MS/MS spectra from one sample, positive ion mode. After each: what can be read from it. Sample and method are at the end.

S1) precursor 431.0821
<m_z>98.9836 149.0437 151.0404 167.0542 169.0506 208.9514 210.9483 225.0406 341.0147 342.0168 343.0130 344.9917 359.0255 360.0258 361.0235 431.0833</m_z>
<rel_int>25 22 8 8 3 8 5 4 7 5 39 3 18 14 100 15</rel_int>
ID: Likely metal adduct ion. Retention time: 2225 s.

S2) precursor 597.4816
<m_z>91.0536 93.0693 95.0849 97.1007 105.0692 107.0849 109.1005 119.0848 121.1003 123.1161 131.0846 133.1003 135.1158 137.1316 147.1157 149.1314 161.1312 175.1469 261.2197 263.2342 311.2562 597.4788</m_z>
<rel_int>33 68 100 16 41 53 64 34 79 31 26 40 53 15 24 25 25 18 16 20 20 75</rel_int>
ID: Tentative formulas, best first: C39H65O4+ 0.80. Under C39H65O4+: peaks explained: 311.2562 C19H35O3+, 263.2342 C18H31O+, 261.2197 C18H29O+, 175.1469 C13H19+, 161.1312 C12H17+, 149.1314 C11H17+, 147.1157 C11H15+, 137.1316 C10H17+, 135.1158 C10H15+, 133.1003 C10H13+, 131.0846 C10H11+, 123.1161 C9H15+, 121.1003 C9H13+, 119.0848 C9H11+, 109.1005 C8H13+, 107.0849 C8H11+, 105.0692 C8H9+, 97.1007 C7H13+, 95.0849 C7H11+, 93.0693 C7H9+, 91.0536 C7H7+. Retention time: 2112 s.

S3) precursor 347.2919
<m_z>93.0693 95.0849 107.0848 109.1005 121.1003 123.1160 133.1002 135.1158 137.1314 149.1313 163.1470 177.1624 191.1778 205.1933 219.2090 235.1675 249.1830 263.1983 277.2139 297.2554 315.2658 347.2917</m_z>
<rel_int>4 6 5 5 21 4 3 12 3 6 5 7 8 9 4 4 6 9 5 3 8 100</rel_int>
<label>"C7H9+" "C7H11+" "C8H11+" "C8H13+" "C9H13+" "C9H15+" "C10H13+" "C10H15+" "C10H17+" "C11H17+ (loss of C12H22O2)" "C12H19+ (loss of C11H20O2)" "C13H21+ (loss of C10H18O2)" "C14H23+ (loss of C9H16O2)" "C15H25+ (loss of C8H14O2)" "C16H27+ (loss of C7H12O2)" "C15H23O2+ (loss of C8H16)" "C16H25O2+ (loss of C7H14)" "C17H27O2+ (loss of C6H12)" "C18H29O2+ (loss of C5H10)" "C22H33+ (loss of CH6O2)" "C22H35O+ (loss of CH4O)" "C23H39O2+ precursor"</label>
ID: Tentatively the lipid FA 22:4 methyl ester (C23H38O2, [M+H]+). Retention time: 2267 s.

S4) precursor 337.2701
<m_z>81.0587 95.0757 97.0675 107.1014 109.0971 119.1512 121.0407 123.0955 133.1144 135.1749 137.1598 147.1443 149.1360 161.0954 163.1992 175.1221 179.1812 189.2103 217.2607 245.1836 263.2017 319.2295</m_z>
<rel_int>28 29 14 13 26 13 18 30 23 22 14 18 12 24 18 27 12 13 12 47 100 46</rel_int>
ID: Ion formula probably C21H37O3+. This scan alone may not settle the call. Some main peaks are unassigned, so the spectrum may be mixed. Retention time: 2172 s.

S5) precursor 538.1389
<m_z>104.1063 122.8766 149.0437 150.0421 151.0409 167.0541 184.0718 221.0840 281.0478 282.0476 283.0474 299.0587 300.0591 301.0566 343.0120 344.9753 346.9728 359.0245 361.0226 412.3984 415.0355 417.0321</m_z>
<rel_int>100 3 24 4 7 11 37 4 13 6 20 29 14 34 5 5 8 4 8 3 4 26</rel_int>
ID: Small ions: 149.0437 C5H9O5+, 104.1063 C5H14NO+. Retention time: 2122 s.

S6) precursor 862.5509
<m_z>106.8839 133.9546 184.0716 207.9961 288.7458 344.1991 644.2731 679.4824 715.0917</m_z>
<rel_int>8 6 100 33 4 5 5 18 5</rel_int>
<label>"" "" "C5H15NO4P+" "" "" "C24H26NO+" "" "" ""</label>
ID: Ion formula probably C48H81NO10P+. Retention time: 2180 s.

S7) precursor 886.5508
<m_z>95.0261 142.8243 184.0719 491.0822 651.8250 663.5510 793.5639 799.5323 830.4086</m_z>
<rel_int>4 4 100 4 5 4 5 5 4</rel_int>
<label>"" "" "C5H15NO4P+" "" "" "C41H75O6+" "" "" ""</label>
ID: Ion formula probably C50H81NO10P+. Retention time: 2239 s.

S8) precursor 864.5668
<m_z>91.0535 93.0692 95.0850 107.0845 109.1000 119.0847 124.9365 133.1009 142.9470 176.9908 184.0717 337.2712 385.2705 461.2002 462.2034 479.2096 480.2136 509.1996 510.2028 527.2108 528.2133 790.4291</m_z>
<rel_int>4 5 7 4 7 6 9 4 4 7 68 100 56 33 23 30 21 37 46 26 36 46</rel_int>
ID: Small ions: 119.0847 C9H11+, 109.1000 C8H13+, 95.0850 C7H11+. Retention time: 2099 s.

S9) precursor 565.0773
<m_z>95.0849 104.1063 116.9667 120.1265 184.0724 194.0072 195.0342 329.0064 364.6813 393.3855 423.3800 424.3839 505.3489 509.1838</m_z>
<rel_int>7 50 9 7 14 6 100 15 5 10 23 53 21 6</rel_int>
<label>"C7H11+" "C5H14NO+" "" "" "C5H15NO4P+" "" "" "C7H9N2O13+" "" "" "" "" "" ""</label>
ID: Ion formula probably C16H27N2O16P2+. Retention time: 2226 s.
Ranked candidates for C16H26N2O16P2 [M+H]+: dTDP-D-glucose, Cc1cn(C2CC(O)C(COP(=O)(O)OP(=O)(O)OC3OC(CO)C(O)C(O)C3O)O2)c(=O)[nH]c1=O: 34%; not listed: 66%

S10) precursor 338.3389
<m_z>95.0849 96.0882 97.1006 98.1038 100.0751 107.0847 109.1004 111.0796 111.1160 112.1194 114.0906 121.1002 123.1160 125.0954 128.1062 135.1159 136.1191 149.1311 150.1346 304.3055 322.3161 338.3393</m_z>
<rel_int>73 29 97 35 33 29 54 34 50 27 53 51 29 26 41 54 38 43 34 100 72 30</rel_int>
<label>"C7H11+" "" "C7H13+" "" "C5H10NO+" "C8H11+" "C8H13+" "C7H11O+" "C8H15+" "" "C6H12NO+" "C9H13+" "C9H15+" "C8H13O+" "C7H14NO+" "C10H15+" "" "C11H17+ (loss of C11H27NO)" "" "" "" "C22H44NO+ precursor"</label>
ID: Composition C22H44NO+; not identified further. Retention time: 2183 s.

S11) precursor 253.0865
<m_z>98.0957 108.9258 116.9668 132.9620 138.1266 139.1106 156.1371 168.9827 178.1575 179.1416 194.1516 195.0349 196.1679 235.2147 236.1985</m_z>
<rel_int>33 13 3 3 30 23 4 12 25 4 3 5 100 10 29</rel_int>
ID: Small ions: 139.1106 C9H15O+, 98.0957 C6H12N+. Retention time: 2156 s.

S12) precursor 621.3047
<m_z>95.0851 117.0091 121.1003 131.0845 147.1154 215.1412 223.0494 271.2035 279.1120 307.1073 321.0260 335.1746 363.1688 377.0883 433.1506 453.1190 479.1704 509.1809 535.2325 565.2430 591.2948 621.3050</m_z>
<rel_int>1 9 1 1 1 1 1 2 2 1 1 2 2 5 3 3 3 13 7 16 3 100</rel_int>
<label>"C7H11+" "" "C9H13+" "C10H11+" "C11H15+" "C15H19O+" "C11H12O3P+" "C19H27O+" "C15H20O3P+" "C16H20O4P+" "C11H15O7P2+" "C19H28O3P+" "C20H28O4P+" "C15H23O7P2+" "C19H31O7P2+ (loss of C14H20)" "C21H27O7P2+ (loss of C12H24)" "C24H33O6P2+ (loss of C9H18O)" "C25H35O7P2+ (loss of C8H16)" "C28H41O6P2+ (loss of C5H10O)" "C29H43O7P2+ (loss of C4H8)" "C32H49O6P2+ (loss of CH2O)" "C33H51O7P2+ precursor"</label>
ID: Ion formula probably C33H51O7P2+. This spectrum alone may not be enough to confirm it. Retention time: 2275 s.

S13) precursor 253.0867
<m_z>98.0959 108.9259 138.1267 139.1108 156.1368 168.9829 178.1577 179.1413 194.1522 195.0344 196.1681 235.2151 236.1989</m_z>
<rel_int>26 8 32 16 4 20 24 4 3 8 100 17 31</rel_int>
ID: Small ions: 139.1108 C9H15O+, 98.0959 C6H12N+. Retention time: 2219 s.

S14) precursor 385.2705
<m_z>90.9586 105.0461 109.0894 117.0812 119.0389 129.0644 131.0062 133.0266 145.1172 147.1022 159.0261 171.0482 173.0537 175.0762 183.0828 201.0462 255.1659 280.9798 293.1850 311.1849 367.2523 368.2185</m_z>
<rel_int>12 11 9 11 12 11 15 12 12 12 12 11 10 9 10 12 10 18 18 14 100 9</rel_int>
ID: Composition C25H37O3+; not identified further. This scan alone may not settle the call. Some main peaks are unassigned, so the spectrum may be mixed. Retention time: 2288 s.

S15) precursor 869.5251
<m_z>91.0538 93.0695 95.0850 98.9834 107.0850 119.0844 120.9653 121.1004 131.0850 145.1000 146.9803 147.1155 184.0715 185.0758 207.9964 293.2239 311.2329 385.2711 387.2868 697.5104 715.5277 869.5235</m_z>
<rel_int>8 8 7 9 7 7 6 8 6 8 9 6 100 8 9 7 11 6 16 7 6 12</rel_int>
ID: Small ions: 147.1155 C11H15+, 145.1000 C11H13+, 131.0850 C10H11+, 121.1004 C9H13+, 119.0844 C9H11+, 107.0850 C8H11+, 95.0850 C7H11+, 93.0695 C7H9+, 91.0538 C7H7+. Retention time: 2110 s.

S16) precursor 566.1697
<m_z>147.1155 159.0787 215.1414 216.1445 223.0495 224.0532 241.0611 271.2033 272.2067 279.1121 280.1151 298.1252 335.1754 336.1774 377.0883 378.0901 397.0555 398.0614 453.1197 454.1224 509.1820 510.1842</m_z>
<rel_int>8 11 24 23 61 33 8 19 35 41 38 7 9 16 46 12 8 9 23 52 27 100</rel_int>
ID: Tentative formulas, best first: C26H29N3NaO10+ 0.18. Small ions: 147.1155 C11H15+. Retention time: 2153 s.

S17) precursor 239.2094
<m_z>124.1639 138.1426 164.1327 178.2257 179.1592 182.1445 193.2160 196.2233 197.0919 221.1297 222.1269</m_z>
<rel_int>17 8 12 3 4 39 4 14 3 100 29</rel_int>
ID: Composition C14H27N2O+; not identified further. This scan alone may not settle the call. Some main peaks are unassigned, so the spectrum may be mixed. Retention time: 2214 s.

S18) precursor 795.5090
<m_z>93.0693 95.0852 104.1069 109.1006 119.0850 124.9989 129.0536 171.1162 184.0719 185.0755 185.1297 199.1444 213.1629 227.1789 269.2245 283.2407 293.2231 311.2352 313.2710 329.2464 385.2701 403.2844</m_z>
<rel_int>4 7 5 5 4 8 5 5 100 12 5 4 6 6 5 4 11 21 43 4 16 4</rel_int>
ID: Small ions: 171.1162 C13H15+, 129.0536 C6H9O3+, 95.0852 C7H11+. Retention time: 2282 s.

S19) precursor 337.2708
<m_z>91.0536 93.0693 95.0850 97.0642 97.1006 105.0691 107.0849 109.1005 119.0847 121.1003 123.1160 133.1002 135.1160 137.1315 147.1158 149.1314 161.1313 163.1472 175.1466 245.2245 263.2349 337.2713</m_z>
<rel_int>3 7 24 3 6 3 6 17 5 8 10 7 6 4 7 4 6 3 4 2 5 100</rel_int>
<label>"C7H7+" "C7H9+" "C7H11+" "C6H9O+" "C7H13+" "C8H9+" "C8H11+" "C8H13+" "C9H11+" "C9H13+" "C9H15+" "C10H13+" "C10H15+" "C10H17+" "C11H15+ (loss of C10H22O3)" "C11H17+ (loss of C10H20O3)" "C12H17+ (loss of C9H20O3)" "C12H19+ (loss of C9H18O3)" "C13H19+ (loss of C8H18O3)" "C18H29+ (loss of C3H8O3)" "C18H31O+ (loss of C3H6O2)" "C21H37O3+ precursor"</label>
ID: Likely the lipid MG 18:2 (C21H38O4, [M+H-H2O]+). Retention time: 2108 s.

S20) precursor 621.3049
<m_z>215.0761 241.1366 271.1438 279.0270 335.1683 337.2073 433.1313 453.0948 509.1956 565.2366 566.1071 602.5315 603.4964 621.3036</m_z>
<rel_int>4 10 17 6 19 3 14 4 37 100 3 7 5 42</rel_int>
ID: Composition C33H51O7P2+; not identified further. This scan alone may not settle the call. Some main peaks are unassigned, so the spectrum may be mixed. Retention time: 2129 s.

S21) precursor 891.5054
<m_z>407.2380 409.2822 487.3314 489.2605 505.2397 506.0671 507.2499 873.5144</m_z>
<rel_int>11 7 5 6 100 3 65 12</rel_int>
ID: Ion formula probably C50H77NaO10P+. This scan alone may not settle the call. Retention time: 2120 s.

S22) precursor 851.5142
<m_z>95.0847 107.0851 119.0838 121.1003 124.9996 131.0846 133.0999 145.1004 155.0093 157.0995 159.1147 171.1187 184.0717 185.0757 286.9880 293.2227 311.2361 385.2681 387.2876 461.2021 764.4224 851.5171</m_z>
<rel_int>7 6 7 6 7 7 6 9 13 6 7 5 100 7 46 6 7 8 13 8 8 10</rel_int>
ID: Small ions: 157.0995 C12H13+, 145.1004 C11H13+, 133.0999 C10H13+, 131.0846 C10H11+, 121.1003 C9H13+, 107.0851 C8H11+, 95.0847 C7H11+. Retention time: 2124 s.

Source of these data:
Species: Mus musculus
Sample: strain: C57BL/6J; material: lung; method: LC-MS/MS lipidomics, HSS T3 column, Velos Orbitrap, positive mode
Title: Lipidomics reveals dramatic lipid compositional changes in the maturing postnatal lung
Tags: lipidomics, metabolomics, lung, development, proteomics
